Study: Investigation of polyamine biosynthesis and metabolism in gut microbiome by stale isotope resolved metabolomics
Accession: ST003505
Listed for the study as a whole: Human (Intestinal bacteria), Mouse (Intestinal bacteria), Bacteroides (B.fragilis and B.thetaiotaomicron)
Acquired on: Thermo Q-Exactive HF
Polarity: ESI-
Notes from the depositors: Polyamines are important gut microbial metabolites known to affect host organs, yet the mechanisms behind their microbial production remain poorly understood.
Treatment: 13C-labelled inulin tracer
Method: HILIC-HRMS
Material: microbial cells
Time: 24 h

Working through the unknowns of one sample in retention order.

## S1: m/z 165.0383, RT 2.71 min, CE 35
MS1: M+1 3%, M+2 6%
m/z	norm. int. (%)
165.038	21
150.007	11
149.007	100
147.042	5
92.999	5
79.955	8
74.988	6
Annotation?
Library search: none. Tentative formulas, best first: C9H9OS-, score 0.31.

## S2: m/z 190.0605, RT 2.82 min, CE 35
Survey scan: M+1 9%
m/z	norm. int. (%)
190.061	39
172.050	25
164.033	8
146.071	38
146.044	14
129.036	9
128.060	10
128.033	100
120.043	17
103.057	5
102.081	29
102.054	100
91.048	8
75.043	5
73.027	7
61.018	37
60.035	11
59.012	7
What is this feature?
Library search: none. No confident formula. Precursor loses H2O to 172.050, CO2 to 146.071, C5H7NO3 to 61.018.

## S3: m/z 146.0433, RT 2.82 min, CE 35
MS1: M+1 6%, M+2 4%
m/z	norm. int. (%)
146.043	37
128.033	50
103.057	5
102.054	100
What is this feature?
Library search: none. No confident formula. Precursor loses H2O to 128.033, CO2 to 102.054.

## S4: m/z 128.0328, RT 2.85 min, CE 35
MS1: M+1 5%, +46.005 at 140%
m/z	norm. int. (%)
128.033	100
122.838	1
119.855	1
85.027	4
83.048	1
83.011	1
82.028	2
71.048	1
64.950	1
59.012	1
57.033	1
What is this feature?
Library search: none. No confident formula. Precursor loses HNCO to 85.027, CH3NO to 83.011, CH2O2 to 82.028.

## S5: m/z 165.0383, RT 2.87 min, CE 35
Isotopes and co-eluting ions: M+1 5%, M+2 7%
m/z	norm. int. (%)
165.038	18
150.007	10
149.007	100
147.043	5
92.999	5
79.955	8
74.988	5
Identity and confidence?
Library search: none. Tentative formulas, best first: C9H9OS-, score 0.33.

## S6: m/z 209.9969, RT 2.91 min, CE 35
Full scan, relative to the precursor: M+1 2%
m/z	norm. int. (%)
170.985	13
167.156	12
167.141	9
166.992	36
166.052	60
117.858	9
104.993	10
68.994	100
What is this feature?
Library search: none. No confident formula. Precursor loses HNCO to 166.992.

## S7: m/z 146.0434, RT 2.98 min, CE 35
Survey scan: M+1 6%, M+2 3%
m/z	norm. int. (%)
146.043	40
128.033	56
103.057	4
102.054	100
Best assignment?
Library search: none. No confident formula. Precursor loses H2O to 128.033, CO2 to 102.054.

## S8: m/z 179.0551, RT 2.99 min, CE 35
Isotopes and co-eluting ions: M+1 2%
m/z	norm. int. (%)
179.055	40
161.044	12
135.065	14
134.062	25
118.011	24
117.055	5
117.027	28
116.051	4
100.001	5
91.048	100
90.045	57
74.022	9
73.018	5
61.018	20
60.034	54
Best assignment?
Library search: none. No confident formula. Precursor loses H2O to 161.044, CO2 to 135.065.

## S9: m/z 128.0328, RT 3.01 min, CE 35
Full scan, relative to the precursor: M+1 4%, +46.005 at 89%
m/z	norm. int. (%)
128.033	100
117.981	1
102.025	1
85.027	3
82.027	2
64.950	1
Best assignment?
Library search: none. No confident formula. Precursor loses HNCO to 85.027, CH2O2 to 82.027.

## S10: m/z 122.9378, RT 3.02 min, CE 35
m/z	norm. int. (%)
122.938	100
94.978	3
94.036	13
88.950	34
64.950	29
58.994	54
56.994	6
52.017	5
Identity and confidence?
Reads as inorganic or metal-containing ion. Confidence 0.80.

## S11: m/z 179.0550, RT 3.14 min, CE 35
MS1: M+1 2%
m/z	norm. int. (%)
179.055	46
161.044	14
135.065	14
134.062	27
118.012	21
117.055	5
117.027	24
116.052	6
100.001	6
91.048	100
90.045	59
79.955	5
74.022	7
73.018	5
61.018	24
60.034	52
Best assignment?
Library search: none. No confident formula. Precursor loses H2O to 161.044, CO2 to 135.065. By mass alone: 116.052 C8H6N-.

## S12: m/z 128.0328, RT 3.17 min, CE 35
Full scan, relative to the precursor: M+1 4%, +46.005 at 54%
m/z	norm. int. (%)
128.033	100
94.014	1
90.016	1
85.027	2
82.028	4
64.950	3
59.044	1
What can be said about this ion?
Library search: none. No confident formula. Precursor loses HNCO to 85.027, CH2O2 to 82.028.

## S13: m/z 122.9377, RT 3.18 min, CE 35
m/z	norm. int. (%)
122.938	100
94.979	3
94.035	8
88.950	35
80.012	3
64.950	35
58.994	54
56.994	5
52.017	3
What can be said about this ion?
Reads as inorganic or metal-containing ion. Confidence 0.80.

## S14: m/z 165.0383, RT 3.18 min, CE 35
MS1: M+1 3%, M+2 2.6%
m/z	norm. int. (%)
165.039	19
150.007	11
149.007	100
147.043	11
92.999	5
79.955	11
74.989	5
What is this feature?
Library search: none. Tentative formulas, best first: C9H9OS-, score 0.28.

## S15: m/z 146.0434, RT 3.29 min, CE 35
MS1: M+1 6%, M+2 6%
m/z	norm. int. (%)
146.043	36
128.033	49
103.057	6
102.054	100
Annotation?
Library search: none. No confident formula. Precursor loses H2O to 128.033, CO2 to 102.054.

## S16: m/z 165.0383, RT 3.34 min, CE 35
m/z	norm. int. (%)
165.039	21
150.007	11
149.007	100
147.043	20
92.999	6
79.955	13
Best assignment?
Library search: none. Tentative formulas, best first: C9H9OS-, score 0.11.

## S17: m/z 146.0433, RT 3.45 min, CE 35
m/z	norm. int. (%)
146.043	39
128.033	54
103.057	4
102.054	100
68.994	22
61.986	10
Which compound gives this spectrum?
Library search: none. No confident formula. Precursor loses H2O to 128.033, CO2 to 102.054.

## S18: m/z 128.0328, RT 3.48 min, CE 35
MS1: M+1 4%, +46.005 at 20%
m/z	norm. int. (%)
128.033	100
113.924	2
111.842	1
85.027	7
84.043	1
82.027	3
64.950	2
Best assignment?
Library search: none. No confident formula. Precursor loses HNCO to 85.027, CH2O2 to 82.027.

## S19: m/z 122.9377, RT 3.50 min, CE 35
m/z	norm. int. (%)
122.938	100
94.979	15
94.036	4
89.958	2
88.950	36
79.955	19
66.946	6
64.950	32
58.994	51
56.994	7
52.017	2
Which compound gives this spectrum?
Reads as inorganic or metal-containing ion. Confidence 0.80.

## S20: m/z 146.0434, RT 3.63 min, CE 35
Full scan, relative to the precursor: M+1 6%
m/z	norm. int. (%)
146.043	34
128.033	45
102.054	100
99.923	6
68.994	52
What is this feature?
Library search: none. No confident formula. Precursor loses H2O to 128.033, CO2 to 102.054.

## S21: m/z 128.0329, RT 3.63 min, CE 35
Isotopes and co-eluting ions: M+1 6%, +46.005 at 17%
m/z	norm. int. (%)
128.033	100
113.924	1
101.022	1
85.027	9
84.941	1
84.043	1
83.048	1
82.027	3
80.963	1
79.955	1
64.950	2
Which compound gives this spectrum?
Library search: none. No confident formula. Precursor loses HNCO to 85.027, CH2O2 to 82.027.

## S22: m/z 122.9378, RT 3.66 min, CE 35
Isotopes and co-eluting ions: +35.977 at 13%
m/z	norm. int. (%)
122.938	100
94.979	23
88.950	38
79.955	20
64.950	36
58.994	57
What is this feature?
Reads as inorganic or metal-containing ion. Confidence 0.80.

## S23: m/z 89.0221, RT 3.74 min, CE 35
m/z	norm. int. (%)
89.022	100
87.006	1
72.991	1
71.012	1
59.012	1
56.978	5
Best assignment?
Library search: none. No confident formula. Precursor loses H2O to 71.012, CH2O to 59.012.

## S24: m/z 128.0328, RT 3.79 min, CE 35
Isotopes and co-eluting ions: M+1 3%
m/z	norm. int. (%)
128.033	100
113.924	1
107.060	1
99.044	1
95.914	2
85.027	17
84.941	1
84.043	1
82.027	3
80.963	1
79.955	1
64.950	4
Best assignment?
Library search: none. No confident formula. Precursor loses HNCO to 85.027, CH2O2 to 82.027.

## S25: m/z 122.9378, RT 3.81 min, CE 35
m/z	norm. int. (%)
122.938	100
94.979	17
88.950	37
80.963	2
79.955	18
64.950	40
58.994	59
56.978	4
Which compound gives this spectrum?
Reads as inorganic or metal-containing ion. Confidence 0.80.
